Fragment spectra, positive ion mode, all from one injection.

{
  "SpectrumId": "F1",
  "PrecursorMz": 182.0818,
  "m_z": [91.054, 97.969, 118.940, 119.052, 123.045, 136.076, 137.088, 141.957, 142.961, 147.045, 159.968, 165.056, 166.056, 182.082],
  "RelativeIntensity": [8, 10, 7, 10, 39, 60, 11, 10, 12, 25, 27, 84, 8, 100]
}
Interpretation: Ion formula C9H12NO3+; adduct and structure open. A better scan would help confirm this. tR 0.5 min.

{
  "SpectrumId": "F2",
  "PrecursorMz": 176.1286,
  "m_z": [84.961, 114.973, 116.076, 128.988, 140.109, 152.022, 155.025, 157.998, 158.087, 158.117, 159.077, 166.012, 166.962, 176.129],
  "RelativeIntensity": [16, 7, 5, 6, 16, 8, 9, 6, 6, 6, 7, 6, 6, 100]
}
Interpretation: Ion formula C8H18NO3+; adduct and structure open. A better scan would help confirm this. tR 0.5 min.

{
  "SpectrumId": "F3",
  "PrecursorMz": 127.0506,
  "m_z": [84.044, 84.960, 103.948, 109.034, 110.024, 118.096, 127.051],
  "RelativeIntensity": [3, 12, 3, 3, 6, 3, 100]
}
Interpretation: Ion formula C5H7N2O2+; adduct and structure open. A better scan would help confirm this. tR 0.5 min.

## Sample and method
Source: Homo sapiens
MS platform: maXis impact HD
Study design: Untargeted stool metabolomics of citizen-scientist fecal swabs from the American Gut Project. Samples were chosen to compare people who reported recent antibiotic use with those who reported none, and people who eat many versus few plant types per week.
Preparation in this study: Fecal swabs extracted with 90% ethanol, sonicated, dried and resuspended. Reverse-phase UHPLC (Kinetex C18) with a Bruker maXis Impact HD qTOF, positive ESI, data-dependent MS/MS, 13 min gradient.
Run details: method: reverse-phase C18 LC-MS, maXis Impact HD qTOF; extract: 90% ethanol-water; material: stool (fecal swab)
Project: American Gut Phase 1 - Metabolomics
Repository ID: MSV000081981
